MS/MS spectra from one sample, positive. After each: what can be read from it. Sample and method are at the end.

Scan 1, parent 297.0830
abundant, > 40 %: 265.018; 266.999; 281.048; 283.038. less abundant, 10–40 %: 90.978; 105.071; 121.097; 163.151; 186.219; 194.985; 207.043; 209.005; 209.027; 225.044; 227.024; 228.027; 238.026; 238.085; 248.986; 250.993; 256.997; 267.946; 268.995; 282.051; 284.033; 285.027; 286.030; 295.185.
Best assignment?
Reads as siloxane background ion. This scan alone may not settle the call. Elutes at 6.0 min.

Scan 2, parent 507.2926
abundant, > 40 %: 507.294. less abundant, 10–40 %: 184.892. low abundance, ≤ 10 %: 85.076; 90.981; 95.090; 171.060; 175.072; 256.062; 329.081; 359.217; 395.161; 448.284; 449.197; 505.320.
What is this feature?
Ion formula probably C26H44NaO8+. This scan alone may not settle the call. Elutes at 6.5 min.

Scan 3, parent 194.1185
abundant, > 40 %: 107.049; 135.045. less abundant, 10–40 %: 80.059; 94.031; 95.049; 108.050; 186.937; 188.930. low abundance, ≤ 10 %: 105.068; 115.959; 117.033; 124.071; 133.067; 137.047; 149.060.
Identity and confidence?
Ion formula C11H16NO2+; adduct and structure open. This scan alone may not settle the call. Elutes at 5.6 min.

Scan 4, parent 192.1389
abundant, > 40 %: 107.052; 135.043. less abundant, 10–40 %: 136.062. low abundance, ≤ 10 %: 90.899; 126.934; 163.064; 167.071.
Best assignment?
Ion formula probably C12H18NO+. The call may need more than this one scan. Much of the strong signal is not assigned to this ion. Elutes at 5.7 min.

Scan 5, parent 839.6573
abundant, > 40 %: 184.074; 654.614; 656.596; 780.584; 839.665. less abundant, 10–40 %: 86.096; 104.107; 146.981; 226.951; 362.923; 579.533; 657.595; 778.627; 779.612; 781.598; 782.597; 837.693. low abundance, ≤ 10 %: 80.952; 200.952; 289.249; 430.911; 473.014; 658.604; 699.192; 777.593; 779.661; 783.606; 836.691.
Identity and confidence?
Ion formula probably C46H93N2NaO7P+. Elutes at 6.5 min.
Peak assignments: 86.096 = C5H12N+; 104.107 = C5H14NO+; 780.584 = C43H84NNaO7P+ (loss of C3H9N); 839.665 = C46H93N2NaO7P+ (precursor)

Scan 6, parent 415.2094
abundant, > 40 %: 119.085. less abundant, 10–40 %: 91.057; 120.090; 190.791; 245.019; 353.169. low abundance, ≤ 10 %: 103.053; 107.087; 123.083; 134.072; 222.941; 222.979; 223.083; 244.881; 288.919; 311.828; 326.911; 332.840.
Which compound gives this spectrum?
Ion formula probably C22H32NaO6+. Elutes at 5.5 min.
Peak assignments: 119.085 = C9H11+

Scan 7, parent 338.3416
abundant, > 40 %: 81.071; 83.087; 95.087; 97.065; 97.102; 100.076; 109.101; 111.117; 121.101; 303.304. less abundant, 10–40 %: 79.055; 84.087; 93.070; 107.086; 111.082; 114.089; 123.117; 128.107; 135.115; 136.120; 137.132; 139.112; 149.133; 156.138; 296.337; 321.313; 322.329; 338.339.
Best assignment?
C22H44NO+; most likely C22H43NO as [M+H]+. No structure assigned. Elutes at 6.3 min.
Candidates for C22H43NO [M+H]+, with the chance of each: N-Cyclohexanecarbonylpentadecylamine, NCCCCCCCCCCCCCCCC(=O)C1CCCCC1, p=0.05; none of these, p=0.95
Peak assignments: 79.055 = C6H7+; 81.071 = C6H9+; 93.070 = C7H9+; 97.065 = C6H9O+; 97.102 = C7H13+; 100.076 = C5H10NO+; 107.086 = C8H11+; 109.101 = C8H13+; 111.117 = C8H15+; 121.101 = C9H13+; 123.117 = C9H15+; 128.107 = C7H14NO+; 137.132 = C10H17+; 139.112 = C9H15O+; 149.133 = C11H17+; 156.138 = C9H18NO+; 303.304 = C22H39+ (loss of H2O + NH3); 321.313 = C22H41O+ (loss of NH3); 338.339 = C22H44NO+ (precursor)

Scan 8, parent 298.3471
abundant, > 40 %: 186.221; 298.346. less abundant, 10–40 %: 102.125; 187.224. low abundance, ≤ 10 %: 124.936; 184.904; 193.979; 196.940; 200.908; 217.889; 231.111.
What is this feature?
Ion formula C20H44N+; adduct and structure open. This scan alone may not settle the call. Elutes at 5.8 min.

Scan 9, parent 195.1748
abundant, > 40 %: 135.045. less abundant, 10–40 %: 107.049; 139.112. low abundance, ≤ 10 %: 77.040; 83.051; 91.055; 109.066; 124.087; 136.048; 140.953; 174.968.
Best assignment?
C13H23O+; most likely C13H22O as [M+H]+. No structure assigned. Much of the strong signal is not assigned to this ion. Elutes at 6.2 min.

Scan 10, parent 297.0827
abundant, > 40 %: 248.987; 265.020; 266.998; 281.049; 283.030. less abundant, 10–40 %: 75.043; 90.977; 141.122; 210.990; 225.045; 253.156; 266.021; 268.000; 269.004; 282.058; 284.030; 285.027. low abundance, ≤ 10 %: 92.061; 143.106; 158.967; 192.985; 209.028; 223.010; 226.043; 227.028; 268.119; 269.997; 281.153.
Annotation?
Reads as siloxane background ion. This scan alone may not settle the call. Elutes at 6.5 min.

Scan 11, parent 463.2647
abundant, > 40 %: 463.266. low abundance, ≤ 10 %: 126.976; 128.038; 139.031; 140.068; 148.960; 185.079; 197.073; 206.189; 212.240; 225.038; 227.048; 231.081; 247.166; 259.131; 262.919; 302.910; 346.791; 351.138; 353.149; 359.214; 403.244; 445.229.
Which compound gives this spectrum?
Ion formula probably C24H40NaO7+. This scan alone may not settle the call. Elutes at 6.5 min.

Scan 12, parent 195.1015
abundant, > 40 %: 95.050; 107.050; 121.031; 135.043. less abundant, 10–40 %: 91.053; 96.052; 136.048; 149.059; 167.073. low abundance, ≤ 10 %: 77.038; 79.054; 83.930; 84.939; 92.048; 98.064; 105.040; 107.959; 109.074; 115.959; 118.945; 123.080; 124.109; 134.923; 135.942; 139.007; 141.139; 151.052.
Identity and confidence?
Ion formula C11H15O3+; adduct and structure open. This scan alone may not settle the call. Elutes at 5.5 min.

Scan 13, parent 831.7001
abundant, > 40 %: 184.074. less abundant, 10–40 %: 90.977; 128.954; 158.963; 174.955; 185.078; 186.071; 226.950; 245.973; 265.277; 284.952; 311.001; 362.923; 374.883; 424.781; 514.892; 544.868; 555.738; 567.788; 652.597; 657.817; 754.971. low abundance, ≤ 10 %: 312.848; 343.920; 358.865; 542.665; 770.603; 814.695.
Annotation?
Ion formula probably C47H96N2O7P+. This scan alone may not settle the call. Elutes at 6.1 min.

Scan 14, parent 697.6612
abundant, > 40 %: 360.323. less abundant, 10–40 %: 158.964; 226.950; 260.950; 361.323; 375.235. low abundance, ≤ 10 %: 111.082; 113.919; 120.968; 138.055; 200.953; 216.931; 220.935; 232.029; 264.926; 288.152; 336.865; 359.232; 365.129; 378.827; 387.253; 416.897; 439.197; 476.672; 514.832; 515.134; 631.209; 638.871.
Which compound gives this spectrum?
Ion formula C44H86N2NaO2+; adduct and structure open. This scan alone may not settle the call. Elutes at 6.4 min.
Peak assignments: 138.055 = C7H8NO2+; 360.323 = C22H43NNaO+; 361.323 = C23H41N2O+

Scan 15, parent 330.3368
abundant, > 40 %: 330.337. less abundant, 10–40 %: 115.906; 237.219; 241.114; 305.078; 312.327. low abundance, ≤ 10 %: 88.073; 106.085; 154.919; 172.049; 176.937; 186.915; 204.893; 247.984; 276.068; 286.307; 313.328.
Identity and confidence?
Ion formula C20H44NO2+; adduct and structure open. Elutes at 5.8 min.

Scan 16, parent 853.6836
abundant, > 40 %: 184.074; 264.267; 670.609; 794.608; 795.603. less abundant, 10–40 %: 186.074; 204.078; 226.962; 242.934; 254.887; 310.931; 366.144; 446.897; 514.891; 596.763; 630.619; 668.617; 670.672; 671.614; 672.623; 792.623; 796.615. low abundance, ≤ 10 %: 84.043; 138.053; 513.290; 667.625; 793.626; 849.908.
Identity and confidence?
Ion formula probably C49H94N2O7P+. This scan alone may not settle the call. Elutes at 6.6 min.
Peak assignments: 184.074 = C5H15NO4P+; 204.078 = C8H15NO3P+; 264.267 = C18H34N+; 366.144 = C18H25NO5P+; 630.619 = C42H80NO2+; 670.672 = C42H88NO4+; 792.623 = C47H87NO6P+ (loss of C2H7NO); 793.626 = C46H86N2O6P+ (loss of C3H8O); 794.608 = C46H85NO7P+ (loss of C3H9N); 795.603 = C45H84N2O7P+ (loss of C4H10)

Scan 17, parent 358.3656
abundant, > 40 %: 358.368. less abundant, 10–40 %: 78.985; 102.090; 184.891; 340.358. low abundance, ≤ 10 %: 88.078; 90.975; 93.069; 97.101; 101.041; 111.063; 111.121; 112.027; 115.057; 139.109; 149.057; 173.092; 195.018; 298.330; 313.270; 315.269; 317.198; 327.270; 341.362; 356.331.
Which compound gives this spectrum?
Ion formula probably C22H48NO2+. This scan alone may not settle the call. Elutes at 6.3 min.

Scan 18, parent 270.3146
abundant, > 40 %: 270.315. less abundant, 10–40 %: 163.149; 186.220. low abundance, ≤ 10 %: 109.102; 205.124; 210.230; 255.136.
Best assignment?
Ion formula C18H40N+; adduct and structure open. This scan alone may not settle the call. Elutes at 6.2 min.

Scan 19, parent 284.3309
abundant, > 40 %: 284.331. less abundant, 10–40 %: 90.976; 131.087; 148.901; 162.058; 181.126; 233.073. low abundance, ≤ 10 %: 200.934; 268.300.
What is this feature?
Ion formula probably C19H42N+. Elutes at 6.2 min.

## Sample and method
MS platform: maXis
Method: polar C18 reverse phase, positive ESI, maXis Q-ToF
Run type: blank
Title: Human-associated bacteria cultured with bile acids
